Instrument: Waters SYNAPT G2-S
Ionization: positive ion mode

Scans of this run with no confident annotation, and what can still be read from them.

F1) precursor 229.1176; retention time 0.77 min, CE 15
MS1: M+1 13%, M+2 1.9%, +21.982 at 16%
strong (>30%): 100.0759 [C5H10NO+ (C5H7NO3 lost)] 132.0647 [C5H10NO3+ (C5H7NO lost)] 142.0853 [C7H12NO2+ (C3H5NO2 lost)] 145.0966 [C6H13N2O2+ (C4H4O2 lost)]
medium (5-30%): 101.9840 105.0507 109.0632 112.0494 114.0654 129.0051 136.1748 150.9202 155.1149 169.1312 170.0804 [C8H12NO3+ (C2H5NO lost)] 172.1088 181.0774 182.1642 183.0712 188.1026 218.1496 224.2310
Call: C10H17N2O4+; most likely C10H16N2O4 as [M+H]+. No structure assigned. This scan alone may not settle the call. Confidence 0.79.

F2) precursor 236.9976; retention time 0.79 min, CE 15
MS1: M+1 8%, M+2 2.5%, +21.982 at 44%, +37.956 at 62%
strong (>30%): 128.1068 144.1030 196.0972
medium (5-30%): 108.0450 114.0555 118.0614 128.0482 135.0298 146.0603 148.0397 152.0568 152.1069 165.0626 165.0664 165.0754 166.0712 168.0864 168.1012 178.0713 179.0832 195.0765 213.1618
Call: No confident match or formula.

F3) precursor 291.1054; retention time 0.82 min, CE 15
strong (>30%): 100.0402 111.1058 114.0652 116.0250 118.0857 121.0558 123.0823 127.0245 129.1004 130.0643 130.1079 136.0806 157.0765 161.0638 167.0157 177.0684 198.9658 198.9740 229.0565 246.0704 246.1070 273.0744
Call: Ion formula probably C11H16N4NaO4+. This ion alone may not settle the call. The spectrum may be mixed.

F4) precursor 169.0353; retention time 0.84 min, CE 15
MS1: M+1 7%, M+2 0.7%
strong (>30%): 141.0409 [C4H5N4O2+ (CO lost)] 152.0091 169.0361 [precursor]
medium (5-30%): 108.0544 109.0673 114.0303 [C3H4N3O2+ (C2HNO lost)] 116.0336 123.0523 124.0148 [C4H2N3O2+ (CH3NO lost)] 125.0703 125.0796 126.0294 [C4H4N3O2+ (HNCO lost)] 127.1041 130.0681 135.9303 142.8885 151.0227 151.0272 152.0311 153.0135 154.0127 160.0397
Call: [M+H]+ of C5H4N4O3; best candidate, uncertain: Uric acid, O=c1[nH]c(=O)c2[nH]c(O)nc2[nH]1. Confidence 0.58.
Possible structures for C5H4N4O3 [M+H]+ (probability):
- Uric acid, O=c1[nH]c(=O)c2[nH]c(O)nc2[nH]1 58%
- something else 42%

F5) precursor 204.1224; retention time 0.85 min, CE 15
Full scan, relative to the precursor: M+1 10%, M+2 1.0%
strong (>30%): 112.0757 [C6H10NO+ (C3H8O3 lost)] 130.0635 131.0699 [C6H11O3+ (C3H7NO lost)] 144.1020 [C7H14NO2+ (C2H4O2 lost)] 157.0773 180.0657 204.1236 [precursor]
medium (5-30%): 100.0743 114.0667 114.8485 115.0549 [C9H7+ (H11NO4 lost)] 120.0423 130.0678 132.0445 137.1281 144.0687 145.0502 [C6H9O4+ (C3H9N lost)] 154.0645 158.0779 178.9047 189.0415 192.1110
Call: Ion formula probably C9H18NO4+. Confidence 0.86.

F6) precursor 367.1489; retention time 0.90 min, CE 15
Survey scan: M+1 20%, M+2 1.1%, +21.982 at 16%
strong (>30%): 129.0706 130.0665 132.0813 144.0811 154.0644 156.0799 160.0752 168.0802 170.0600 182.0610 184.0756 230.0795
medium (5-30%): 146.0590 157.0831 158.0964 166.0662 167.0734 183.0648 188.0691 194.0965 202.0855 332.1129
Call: The ion at 184.0756 would be the monomer if this is a proton-bound dimer. Precursor loses H2O + NH3 to 332.1129. Small ions: 158.0964 C11H12N+, 144.0811 C10H10N+, 132.0813 C9H10N+, 130.0665 C9H8N+, 129.0706 C10H9+. Commonly read as 130.0665 (indole methylene), though other structures fit. Ranked ion formulas (unconfirmed): C17H23N2O7+, score 0.39.

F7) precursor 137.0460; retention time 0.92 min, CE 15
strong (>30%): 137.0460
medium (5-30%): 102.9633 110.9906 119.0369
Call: The ion is C5H5N4O+. This scan alone may not settle the call.

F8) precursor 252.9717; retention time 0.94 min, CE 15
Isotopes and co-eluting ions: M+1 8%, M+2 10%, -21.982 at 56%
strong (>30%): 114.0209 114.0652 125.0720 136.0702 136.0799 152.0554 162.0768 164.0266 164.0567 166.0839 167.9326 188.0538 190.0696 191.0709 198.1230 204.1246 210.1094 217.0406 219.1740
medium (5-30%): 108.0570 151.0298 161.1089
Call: Unassigned.

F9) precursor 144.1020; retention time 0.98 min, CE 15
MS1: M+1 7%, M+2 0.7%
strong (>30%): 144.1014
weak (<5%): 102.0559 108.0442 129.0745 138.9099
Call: The ion is C7H14NO2+.

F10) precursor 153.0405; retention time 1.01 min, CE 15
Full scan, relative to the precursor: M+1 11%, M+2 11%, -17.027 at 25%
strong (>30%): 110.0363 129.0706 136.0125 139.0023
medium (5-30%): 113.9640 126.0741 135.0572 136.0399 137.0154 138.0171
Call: Ion formula probably C5H5N4O2+. Some main peaks are unassigned, so the spectrum may be mixed.

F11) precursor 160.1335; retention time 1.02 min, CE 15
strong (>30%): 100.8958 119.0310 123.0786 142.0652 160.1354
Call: Ion formula probably C8H18NO2+. The spectrum may be mixed.

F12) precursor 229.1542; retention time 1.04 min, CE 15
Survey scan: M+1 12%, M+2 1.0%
strong (>30%): 142.0866 [C7H12NO2+ (C4H9NO lost)] 229.1539 [precursor]
medium (5-30%): 143.0890
weak (<5%): 114.0550 114.0915 [C6H12NO+ (C5H9NO2 lost)] 116.0706 122.0588 124.0740 150.0877 170.0627 170.0816 184.0983 [C9H14NO3+ (C2H7N lost)] 192.8483
Call: [M]+ of C11H21N2O3; best candidate, uncertain: Tmap, CC(C(=O)N1CCCC1C(=O)[O-])[N+](C)(C)C. Confidence 0.65.
Possible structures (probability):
- Tmap, CC(C(=O)N1CCCC1C(=O)[O-])[N+](C)(C)C as [M]+ 65%
- C[N+](C)(C)CCC(=O)N1CCCC1C(=O)O as [M]+ (in silico) 3%
- something else 32%

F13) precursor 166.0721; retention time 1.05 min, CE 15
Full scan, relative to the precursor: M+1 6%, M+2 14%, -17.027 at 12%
strong (>30%): 149.0472 [C6H5N4O+ (NH3 lost)]
medium (5-30%): 107.0259 110.0350 [C4H4N3O+ (C2H4N2 lost)] 121.0685 123.0916 124.0893 141.0401 146.0046 150.0502 152.0093 166.0712 [precursor]
weak (<5%): 111.0375 121.0544 124.0478 124.0842 126.0319 135.0324 139.0566 140.0585 141.0222 148.0617 151.0482
Call: C6H8N5O+; most likely C6H7N5O as [M+H]+. No structure assigned. This scan alone may not settle the call. Confidence 0.82.
Possible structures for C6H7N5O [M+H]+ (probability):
- 1-Methylguanine, Cn1c(N)nc2nc[nH]c2c1=O 19%
- O6-MeG, COc1nc(N)nc2nc[nH]c12 4%
- Cn1c(=O)[nH]c2[nH]cnc2c1=N 4%
- something else 73%

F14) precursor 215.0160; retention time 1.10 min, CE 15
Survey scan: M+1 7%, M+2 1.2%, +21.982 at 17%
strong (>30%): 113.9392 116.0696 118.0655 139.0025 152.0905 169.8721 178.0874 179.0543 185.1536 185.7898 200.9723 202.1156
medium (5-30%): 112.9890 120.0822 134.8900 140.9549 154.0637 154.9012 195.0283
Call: Unknown.

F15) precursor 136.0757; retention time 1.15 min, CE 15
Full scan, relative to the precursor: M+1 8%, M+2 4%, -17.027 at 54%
strong (>30%): 107.0503 [C7H7O+ (CH3N lost)] 110.0336
Call: Ion formula probably C8H10NO+. This scan alone may not settle the call. Confidence 0.89.

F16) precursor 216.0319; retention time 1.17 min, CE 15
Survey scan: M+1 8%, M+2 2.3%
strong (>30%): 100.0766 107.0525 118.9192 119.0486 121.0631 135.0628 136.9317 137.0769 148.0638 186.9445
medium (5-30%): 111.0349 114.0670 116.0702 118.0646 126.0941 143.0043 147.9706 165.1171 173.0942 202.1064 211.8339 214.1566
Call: Precursor loses C5H8 to 147.9706.

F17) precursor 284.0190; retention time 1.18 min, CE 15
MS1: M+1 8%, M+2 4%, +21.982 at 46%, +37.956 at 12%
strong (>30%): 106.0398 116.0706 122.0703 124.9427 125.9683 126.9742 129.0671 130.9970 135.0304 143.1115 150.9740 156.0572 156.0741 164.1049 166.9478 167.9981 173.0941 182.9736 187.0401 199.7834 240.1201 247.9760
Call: The ion is C9H11NNaO6S+. This ion alone may not settle the call. Some main peaks are unassigned, so the spectrum may be mixed.

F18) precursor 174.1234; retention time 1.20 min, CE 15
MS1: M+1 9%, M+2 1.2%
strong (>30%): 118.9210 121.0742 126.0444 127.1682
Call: Ion formula probably C7H16N3O2+. Some main peaks are unassigned, so the spectrum may be mixed.

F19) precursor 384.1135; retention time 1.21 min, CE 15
strong (>30%): 110.0716 [C5H8N3+] 162.0744 162.0779 [C7H8N5+] 234.0617 252.0719
medium (5-30%): 121.0514 [C5H5N4+] 136.0630 148.0613 156.0770 [C6H10N3O2+] 163.0819 164.0821 178.0173 179.0950 188.0524 188.0565 190.0579 192.0497 [C6H10NO6+ (C8H8N4O2 lost)] 225.1023 234.8729 235.0810 253.0772 254.0804
Call: [M+H]+ of C14H17N5O8; best candidate, uncertain: S-N6-succinyladenosine, O=C(O)CC(Nc1ncnc2c1ncn2C1OC(CO)C(O)C1O)C(=O)O. Confidence 0.57. The spectrum may be mixed.
Possible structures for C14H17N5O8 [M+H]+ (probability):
- S-N6-succinyladenosine, O=C(O)CC(Nc1ncnc2c1ncn2C1OC(CO)C(O)C1O)C(=O)O 57%
- something else 43%

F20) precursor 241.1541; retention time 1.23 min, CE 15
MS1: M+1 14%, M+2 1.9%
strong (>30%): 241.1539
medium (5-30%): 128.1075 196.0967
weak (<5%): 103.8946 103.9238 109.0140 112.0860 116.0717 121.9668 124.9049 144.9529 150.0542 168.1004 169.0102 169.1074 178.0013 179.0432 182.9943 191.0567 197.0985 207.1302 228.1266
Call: The ion is C12H21N2O3+. This scan alone may not settle the call.

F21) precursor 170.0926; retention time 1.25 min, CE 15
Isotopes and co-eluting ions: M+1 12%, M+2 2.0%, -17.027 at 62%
strong (>30%): 100.0749 [C5H10NO+ (C2H2N2O lost)]
medium (5-30%): 100.0784 109.0792 109.9024 123.0905 124.0867 [C6H10N3+ (CH2O2 lost)] 125.0682 128.1421 130.0157 136.0055 142.0999 152.0102 170.0887
weak (<5%): 100.9322 109.0735 141.0392
Call: C7H12N3O2+; most likely C7H11N3O2 as [M+H]+. No structure assigned. Confidence 0.86.
Possible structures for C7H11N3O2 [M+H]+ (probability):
- Ipronidazole, CC(C)c1ncc([N+](=O)[O-])n1C 14%
- something else 86%

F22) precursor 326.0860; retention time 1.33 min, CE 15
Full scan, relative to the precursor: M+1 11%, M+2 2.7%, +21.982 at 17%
strong (>30%): 150.0553 [C8H8NO2+ (C6H8O6 lost)]
medium (5-30%): 122.0576 122.0617 132.0458 [C8H6NO+ (C6H10O7 lost)] 136.0627 151.0581
weak (<5%): 103.0562 104.0481 107.0526 119.0365 120.0448 121.0262 122.9233 133.0285 134.0982 143.0750 149.0707 165.0642 180.9801 195.0692 215.9717 229.0730
Call: Ion formula probably C14H16NO8+. Confidence 0.82.
